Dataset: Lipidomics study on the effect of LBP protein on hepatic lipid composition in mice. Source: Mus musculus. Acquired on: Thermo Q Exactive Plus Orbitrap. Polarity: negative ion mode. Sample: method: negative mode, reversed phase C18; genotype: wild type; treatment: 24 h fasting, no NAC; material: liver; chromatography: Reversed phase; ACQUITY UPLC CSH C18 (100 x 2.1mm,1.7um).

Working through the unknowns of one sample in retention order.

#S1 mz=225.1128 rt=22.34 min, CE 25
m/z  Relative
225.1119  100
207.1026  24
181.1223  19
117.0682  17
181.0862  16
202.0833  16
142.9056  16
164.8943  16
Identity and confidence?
Ion formula probably C12H17O4-. A better scan would help confirm this. The spectrum may be mixed.

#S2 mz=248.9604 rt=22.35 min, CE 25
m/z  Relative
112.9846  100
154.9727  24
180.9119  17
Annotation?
Likely inorganic or metal-containing ion. The spectrum may be mixed.

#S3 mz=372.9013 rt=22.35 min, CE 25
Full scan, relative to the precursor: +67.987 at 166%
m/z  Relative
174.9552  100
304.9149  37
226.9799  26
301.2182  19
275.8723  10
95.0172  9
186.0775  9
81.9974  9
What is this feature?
Likely inorganic or metal-containing ion. A better scan would help confirm this.

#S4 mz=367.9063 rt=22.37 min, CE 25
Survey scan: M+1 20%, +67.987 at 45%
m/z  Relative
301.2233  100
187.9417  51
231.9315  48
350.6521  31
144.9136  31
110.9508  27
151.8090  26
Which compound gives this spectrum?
Likely inorganic or metal-containing ion. A better scan would help confirm this.

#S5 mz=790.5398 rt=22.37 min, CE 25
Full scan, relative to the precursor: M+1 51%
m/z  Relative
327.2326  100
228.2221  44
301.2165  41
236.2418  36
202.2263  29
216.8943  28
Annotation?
Probably PE 40:6, C45H78NO8P, as [M-H]-.
Assigned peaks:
- 301.2165: C20H29O2-
- 327.2326: C22H31O2-

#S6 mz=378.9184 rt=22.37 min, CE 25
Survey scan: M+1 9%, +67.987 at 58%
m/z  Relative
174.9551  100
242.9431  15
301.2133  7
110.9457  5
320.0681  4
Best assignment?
Likely inorganic or metal-containing ion. A better scan would help confirm this.

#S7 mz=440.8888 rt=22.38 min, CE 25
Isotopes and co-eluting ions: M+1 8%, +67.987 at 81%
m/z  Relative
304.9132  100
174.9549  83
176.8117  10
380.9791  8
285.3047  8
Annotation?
Likely inorganic or metal-containing ion.

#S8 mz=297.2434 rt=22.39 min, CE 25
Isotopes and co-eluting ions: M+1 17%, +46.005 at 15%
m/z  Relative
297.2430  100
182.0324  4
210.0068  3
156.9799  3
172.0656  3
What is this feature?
Ion formula probably C18H33O3-.

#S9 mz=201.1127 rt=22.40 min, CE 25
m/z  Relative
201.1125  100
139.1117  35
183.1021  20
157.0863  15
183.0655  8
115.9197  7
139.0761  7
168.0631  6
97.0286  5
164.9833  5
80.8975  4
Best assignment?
The ion is C10H17O4-. The spectrum may be mixed.

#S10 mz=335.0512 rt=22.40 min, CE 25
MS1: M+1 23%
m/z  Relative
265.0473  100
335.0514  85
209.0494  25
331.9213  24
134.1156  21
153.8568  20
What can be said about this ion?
Likely Bisphenol AF, Oc1ccc(C(c2ccc(O)cc2)(C(F)(F)F)C(F)(F)F)cc1 (C15H10F6O2, [M-H]-).
Ranked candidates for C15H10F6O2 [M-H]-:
- 0.71 Bisphenol AF, Oc1ccc(C(c2ccc(O)cc2)(C(F)(F)F)C(F)(F)F)cc1
- 0.05 Oc1ccccc1C(c1ccccc1O)(C(F)(F)F)C(F)(F)F
- 0.24 something else
Assigned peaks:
- 265.0473: C14H8F3O2- (loss of CHF3)
- 335.0514: precursor

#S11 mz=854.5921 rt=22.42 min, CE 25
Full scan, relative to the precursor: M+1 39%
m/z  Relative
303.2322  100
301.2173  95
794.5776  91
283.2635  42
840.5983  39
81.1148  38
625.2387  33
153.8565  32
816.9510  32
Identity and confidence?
C47H85NO10P-; most likely C46H84NO8P as [M+HCOO]-. No structure assigned.

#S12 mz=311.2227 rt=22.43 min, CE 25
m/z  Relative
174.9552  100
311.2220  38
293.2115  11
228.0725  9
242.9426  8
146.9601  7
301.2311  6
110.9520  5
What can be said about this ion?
Ion formula probably C18H31O4-. Much of the strong signal is not assigned to this ion. The spectrum may be mixed.

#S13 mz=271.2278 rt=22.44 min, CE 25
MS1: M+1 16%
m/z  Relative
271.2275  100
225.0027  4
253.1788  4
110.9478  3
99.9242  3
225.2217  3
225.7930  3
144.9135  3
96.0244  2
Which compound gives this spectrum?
Ion formula probably C16H31O3-.

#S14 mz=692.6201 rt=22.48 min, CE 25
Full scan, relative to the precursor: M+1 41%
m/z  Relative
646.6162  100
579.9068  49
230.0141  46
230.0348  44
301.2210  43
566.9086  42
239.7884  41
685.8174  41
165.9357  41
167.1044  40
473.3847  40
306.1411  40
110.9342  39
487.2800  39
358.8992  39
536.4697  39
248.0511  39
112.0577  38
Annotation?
Ion formula probably C43H82NO5-. Much of the strong signal is not assigned to this ion.

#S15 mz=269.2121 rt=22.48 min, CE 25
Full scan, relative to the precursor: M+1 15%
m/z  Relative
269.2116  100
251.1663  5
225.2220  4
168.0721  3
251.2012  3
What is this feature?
Ion formula probably C16H29O3-.
